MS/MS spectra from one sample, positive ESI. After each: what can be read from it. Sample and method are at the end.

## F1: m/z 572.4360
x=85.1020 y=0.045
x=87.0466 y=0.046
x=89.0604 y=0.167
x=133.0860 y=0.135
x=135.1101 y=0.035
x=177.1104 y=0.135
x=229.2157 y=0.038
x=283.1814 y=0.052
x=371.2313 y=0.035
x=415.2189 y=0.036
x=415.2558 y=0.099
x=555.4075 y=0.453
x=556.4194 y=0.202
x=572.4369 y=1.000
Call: Likely formula C28H58O10 ([M+NH4]+, ion C28H62NO10+). A better scan would help confirm this. (p = 0.90). Observed at 5.9 min.
Ranked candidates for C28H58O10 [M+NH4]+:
  CCCCCCCCCCOCCOCCOCCOCCOCCOCCOCCOCCOCCO 39%
  CC(C)CCCCCCCOCCOCCOCCOCCOCCOCCOCCOCCOCCO 3%
  none of these 58%
Peaks:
  85.1020 C6H13+
  89.0604 C4H9O2+
  229.2157 C14H29O2+
  555.4075 C28H59O10+
  572.4369 C28H62NO10+ (precursor)

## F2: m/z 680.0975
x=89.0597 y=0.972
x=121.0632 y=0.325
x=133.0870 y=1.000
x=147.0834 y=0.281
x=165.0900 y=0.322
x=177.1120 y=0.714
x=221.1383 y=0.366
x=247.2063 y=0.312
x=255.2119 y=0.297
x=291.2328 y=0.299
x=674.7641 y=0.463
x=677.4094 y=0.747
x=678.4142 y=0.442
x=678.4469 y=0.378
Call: Small ions: 89.0597 C4H9O2+. Often a marker: 89.0597 (polyethylene glycol unit); isomers are possible. No formula scored well. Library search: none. Observed at 6.1 min.

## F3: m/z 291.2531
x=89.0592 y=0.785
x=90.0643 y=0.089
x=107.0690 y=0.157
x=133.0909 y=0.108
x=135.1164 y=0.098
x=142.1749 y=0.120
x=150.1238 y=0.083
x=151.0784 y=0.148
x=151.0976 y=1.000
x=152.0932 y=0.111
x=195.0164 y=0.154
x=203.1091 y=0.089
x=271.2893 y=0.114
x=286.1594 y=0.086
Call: Likely formula C16H34O4 ([M+H]+, ion C16H35O4+). Observed at 5.8 min.

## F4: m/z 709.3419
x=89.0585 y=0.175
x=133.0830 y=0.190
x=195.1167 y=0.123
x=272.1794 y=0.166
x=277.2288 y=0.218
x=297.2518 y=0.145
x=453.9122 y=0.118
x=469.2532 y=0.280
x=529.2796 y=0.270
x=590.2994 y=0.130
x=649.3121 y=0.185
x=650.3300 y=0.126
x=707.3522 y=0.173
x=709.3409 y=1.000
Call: Ion formula probably C34H54NaO14+. A better scan would help confirm this. Observed at 6.0 min.

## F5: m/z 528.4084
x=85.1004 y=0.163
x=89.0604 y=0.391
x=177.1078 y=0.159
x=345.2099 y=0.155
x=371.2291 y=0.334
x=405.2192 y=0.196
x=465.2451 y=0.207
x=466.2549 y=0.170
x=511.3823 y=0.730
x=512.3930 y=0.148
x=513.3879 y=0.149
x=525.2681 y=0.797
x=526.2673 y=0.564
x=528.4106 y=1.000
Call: Likely formula C26H54O9 ([M+NH4]+, ion C26H58NO9+). Observed at 5.9 min.

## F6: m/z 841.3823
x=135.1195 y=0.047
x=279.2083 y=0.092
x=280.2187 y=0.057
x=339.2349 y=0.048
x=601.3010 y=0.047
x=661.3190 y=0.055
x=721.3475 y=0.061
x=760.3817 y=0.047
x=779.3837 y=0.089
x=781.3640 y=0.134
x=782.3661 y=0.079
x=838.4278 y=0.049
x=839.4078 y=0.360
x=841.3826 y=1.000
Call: Ion formula probably C41H54N8NaO10+. A better scan would help confirm this. (p = 0.75). Observed at 6.0 min.
Peaks:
  280.2187 C21H28+•
  779.3837 C40H52N8NaO7+
  782.3661 C39H51N8NaO8+•
  841.3826 C41H54N8NaO10+ (precursor)

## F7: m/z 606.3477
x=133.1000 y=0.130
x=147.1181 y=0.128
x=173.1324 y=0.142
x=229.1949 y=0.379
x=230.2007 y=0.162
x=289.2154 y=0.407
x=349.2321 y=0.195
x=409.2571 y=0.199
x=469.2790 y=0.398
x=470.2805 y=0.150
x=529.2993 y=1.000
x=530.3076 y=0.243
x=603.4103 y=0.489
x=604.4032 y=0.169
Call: Ion formula probably C29H52NO12+. A better scan would help confirm this. (p = 0.77). Observed at 6.0 min.
Peaks:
  173.1324 C13H17+
  229.1949 C17H25+
  289.2154 C19H29O2+
  409.2571 C23H37O6+
  469.2790 C25H41O8+
  529.2993 C27H45O10+
  530.3076 C27H46O10+•

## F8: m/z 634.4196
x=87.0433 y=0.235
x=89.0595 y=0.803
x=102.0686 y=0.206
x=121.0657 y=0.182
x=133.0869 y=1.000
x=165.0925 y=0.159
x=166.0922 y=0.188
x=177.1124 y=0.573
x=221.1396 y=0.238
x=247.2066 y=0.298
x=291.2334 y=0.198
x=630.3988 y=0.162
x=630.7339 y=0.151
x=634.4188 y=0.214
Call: Ion formula probably C32H60NO11+. A better scan would help confirm this. Observed at 6.1 min.

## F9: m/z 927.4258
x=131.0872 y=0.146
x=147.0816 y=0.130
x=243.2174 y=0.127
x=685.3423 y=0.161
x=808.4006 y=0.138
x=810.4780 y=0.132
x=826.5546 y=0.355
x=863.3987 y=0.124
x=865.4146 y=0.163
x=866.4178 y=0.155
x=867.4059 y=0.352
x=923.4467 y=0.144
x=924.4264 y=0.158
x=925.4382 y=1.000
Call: Losses from the precursor: C2H4O2 to 867.4059. No formula scored well. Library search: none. Observed at 6.0 min.

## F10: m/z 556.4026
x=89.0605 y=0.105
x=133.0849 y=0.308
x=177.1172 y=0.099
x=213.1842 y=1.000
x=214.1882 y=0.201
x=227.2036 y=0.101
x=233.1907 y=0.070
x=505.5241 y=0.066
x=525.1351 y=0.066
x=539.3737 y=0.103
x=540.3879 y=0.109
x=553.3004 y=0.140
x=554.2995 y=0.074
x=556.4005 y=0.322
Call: Likely formula C27H54O10 ([M+NH4]+, ion C27H58NO10+). A better scan would help confirm this. (p = 0.86). Observed at 5.9 min.
Ranked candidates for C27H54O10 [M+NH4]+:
  CCCCCCCCCCC(=O)OCCOCCOCCOCCOCCOCCOCCOCCO (in silico) 15%
  none of these 85%
Peaks:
  89.0605 C4H9O2+
  213.1842 C13H25O2+
  233.1907 C16H25O+
  556.4005 C27H58NO10+ (precursor)

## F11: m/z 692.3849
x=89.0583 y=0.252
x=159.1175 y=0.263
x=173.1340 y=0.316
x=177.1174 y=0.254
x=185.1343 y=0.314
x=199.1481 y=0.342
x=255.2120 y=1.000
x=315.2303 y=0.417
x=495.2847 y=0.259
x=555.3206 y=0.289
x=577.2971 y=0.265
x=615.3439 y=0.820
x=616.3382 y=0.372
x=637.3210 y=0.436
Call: Ion formula probably C33H58NO14+. A better scan would help confirm this. Observed at 6.1 min.

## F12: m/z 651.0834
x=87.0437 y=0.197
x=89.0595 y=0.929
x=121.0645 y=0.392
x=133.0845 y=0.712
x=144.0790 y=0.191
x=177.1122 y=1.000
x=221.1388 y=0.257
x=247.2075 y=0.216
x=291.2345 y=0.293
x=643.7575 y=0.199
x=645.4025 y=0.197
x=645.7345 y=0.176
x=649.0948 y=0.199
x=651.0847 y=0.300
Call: Ion formula probably C27H23O19+. Observed at 6.1 min.

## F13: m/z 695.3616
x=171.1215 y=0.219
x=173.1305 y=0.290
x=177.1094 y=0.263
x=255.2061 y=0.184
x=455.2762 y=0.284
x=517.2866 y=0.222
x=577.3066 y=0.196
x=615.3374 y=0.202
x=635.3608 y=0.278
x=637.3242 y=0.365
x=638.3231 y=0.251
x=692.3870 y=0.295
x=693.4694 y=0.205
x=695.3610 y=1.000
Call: Ion formula probably C36H55O13+. A better scan would help confirm this. Observed at 6.0 min.

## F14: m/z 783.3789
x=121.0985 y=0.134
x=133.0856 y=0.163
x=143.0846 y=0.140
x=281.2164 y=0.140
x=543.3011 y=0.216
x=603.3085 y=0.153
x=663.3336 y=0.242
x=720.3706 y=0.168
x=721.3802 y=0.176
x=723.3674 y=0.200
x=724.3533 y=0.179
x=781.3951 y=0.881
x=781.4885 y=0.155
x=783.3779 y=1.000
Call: Small ions: 143.0846 C11H11+. No formula scored well. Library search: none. Observed at 6.0 min.

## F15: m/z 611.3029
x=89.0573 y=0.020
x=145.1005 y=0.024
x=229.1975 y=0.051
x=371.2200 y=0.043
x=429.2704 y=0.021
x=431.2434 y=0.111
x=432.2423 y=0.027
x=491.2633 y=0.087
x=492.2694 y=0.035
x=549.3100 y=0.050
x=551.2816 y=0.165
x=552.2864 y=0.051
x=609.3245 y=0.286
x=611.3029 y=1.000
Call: Ion formula probably C29H48NaO12+. A better scan would help confirm this. Observed at 5.9 min.

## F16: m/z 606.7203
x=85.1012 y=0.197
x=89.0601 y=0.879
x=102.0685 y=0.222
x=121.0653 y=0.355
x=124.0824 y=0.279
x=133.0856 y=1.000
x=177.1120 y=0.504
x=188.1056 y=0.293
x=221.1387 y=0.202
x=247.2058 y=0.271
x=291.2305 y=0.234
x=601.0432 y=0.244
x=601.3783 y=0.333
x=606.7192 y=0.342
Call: Small ions: 121.0653 C8H9O+, 89.0601 C4H9O2+, 85.1012 C6H13+. Often a marker: 89.0601 (polyethylene glycol unit); isomers are possible. No formula scored well. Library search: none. Observed at 6.1 min.

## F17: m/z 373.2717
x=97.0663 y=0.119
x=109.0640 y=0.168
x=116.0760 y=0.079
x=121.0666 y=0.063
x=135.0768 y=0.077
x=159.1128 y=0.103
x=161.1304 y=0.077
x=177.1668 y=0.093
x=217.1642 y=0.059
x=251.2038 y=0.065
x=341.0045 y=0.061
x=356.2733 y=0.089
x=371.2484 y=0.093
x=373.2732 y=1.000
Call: Composition C24H37O3+; not identified further. A better scan would help confirm this. Observed at 5.9 min.

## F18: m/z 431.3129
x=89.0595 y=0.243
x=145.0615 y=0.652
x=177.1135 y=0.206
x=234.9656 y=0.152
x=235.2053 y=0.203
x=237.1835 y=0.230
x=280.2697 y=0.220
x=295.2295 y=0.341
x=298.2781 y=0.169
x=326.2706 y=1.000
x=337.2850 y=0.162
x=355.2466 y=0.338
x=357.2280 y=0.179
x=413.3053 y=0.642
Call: Ion formula probably C27H43O4+. A better scan would help confirm this. Much of the strong signal is not assigned to this ion. Observed at 5.8 min.

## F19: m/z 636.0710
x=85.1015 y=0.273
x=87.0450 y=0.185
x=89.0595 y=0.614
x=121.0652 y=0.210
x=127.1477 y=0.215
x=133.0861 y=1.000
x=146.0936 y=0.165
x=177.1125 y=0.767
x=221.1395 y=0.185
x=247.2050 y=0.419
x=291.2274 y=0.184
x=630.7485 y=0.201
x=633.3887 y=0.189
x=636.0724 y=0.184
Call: Small ions: 127.1477 C9H19+, 121.0652 C8H9O+, 89.0595 C4H9O2+, 85.1015 C6H13+. Often a marker: 89.0595 (polyethylene glycol unit); isomers are possible. No formula scored well. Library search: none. Observed at 6.1 min.

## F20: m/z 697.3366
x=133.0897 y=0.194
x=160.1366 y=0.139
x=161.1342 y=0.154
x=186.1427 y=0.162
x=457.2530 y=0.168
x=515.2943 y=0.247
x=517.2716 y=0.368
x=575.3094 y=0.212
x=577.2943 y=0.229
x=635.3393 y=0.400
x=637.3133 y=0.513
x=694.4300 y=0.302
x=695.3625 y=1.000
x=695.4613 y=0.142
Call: Ion formula probably C33H54NaO14+. A better scan would help confirm this. Observed at 6.0 min.

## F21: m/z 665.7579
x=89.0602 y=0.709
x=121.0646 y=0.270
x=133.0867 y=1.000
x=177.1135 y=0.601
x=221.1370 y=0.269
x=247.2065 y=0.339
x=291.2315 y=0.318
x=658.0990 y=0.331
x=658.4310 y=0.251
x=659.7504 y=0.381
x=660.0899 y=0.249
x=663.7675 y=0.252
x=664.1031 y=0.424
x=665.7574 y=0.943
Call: Small ions: 89.0602 C4H9O2+. Often a marker: 89.0602 (polyethylene glycol unit); isomers are possible. No formula scored well. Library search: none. Observed at 6.1 min.

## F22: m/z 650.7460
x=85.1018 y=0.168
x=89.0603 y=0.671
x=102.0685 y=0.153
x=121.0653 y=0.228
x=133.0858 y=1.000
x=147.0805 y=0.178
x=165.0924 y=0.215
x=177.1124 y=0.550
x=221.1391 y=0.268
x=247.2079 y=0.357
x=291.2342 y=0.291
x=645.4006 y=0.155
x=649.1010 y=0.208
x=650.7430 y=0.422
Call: Small ions: 121.0653 C8H9O+, 89.0603 C4H9O2+, 85.1018 C6H13+. Often a marker: 89.0603 (polyethylene glycol unit); isomers are possible. No formula scored well. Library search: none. Observed at 6.1 min.

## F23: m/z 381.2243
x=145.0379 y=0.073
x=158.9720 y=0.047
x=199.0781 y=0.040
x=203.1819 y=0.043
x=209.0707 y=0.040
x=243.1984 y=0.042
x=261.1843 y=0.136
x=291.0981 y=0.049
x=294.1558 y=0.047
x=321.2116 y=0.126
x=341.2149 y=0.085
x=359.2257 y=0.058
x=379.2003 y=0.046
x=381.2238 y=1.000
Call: Ion formula probably C19H34NaO6+. A better scan would help confirm this. Observed at 6.1 min.

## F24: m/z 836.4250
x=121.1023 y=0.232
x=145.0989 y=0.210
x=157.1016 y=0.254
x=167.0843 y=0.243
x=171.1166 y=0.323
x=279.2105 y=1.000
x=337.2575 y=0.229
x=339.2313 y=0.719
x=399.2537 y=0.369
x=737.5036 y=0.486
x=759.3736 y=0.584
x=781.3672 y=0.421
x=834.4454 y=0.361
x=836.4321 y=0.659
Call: Small ions: 171.1166 C13H15+, 157.1016 C12H13+. No formula scored well. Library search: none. Observed at 6.0 min.

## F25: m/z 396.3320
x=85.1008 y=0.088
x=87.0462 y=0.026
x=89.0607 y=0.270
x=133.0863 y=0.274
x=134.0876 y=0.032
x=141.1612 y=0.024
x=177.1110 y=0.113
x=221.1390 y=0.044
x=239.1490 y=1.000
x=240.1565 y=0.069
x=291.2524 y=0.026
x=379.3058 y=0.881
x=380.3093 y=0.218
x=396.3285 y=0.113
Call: Tentatively 2-[2-[2-[2-(2-decoxyethoxy)ethoxy]ethoxy]ethoxy]ethanol, CCCCCCCCCCOCCOCCOCCOCCOCCO or a related isomer (C20H42O6, [M+NH4]+). (p = 0.53). Observed at 5.9 min.
Ranked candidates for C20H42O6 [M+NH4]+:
  2-[2-[2-[2-(2-decoxyethoxy)ethoxy]ethoxy]ethoxy]ethanol, CCCCCCCCCCOCCOCCOCCOCCOCCO 53%
  CCCCC(C)CCCCOCCOCCOCCOCCOCCO 6%
  CCCCCC(CCC)COCCOCCOCCOCCOCCO 4%
  none of these 37%
Peaks:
  85.1008 C6H13+
  177.1110 C8H17O4+
  239.1490 C10H23O6+
  379.3058 C20H43O6+
  396.3285 C20H46NO6+ (precursor)

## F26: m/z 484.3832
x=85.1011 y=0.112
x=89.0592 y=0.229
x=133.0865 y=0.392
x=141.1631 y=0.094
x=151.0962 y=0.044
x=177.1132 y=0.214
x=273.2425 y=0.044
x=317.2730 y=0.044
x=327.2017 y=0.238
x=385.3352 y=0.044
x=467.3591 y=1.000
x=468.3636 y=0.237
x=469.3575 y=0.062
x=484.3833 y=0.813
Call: Tentatively CCCCCCCCCCOCCOCCOCCOCCOCCOCCOCCO or a related isomer (C24H50O8, [M+NH4]+). (p = 0.56). Observed at 5.9 min.
Ranked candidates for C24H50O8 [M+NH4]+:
  CCCCCCCCCCOCCOCCOCCOCCOCCOCCOCCO 56%
  CC(C)CCCCCCCOCCOCCOCCOCCOCCOCCOCCO 6%
  none of these 38%
Peaks:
  85.1011 C6H13+
  89.0592 C4H9O2+
  141.1631 C10H21+
  151.0962 C6H15O4+
  327.2017 C14H31O8+
  467.3591 C24H51O8+
  484.3833 C24H54NO8+ (precursor)

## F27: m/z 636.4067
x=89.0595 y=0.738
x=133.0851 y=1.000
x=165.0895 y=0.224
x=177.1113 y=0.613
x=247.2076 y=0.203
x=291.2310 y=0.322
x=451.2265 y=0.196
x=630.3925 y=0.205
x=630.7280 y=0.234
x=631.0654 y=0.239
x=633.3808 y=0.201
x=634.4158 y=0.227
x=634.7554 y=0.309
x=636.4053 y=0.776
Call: Small ions: 89.0595 C4H9O2+. Often a marker: 89.0595 (polyethylene glycol unit); isomers are possible. No formula scored well. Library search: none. Observed at 6.1 min.

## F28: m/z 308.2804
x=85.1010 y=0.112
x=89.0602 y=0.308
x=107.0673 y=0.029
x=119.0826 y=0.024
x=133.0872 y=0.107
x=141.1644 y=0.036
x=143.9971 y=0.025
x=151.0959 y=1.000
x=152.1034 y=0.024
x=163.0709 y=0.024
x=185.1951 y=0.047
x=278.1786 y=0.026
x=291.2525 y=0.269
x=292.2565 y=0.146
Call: Ion formula probably C16H38NO4+. This ion alone may not settle the call. (p = 0.83). Observed at 5.9 min.
Peaks:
  85.1010 C6H13+
  151.0959 C6H15O4+
  291.2525 C16H35O4+

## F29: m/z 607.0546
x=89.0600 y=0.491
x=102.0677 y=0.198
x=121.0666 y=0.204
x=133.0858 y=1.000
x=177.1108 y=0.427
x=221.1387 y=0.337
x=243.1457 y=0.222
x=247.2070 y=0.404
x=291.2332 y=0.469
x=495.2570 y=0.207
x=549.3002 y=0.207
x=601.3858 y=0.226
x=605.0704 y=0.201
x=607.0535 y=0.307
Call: Small ions: 89.0600 C4H9O2+. Often a marker: 89.0600 (polyethylene glycol unit); isomers are possible. No formula scored well. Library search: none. Observed at 6.1 min.

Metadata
Sample origin: Homo sapiens
Acquired on: maXis
Study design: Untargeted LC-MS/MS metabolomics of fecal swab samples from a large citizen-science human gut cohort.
Material: feces
Extract: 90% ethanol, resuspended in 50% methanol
Title: AmericanGut3K dataset
MassIVE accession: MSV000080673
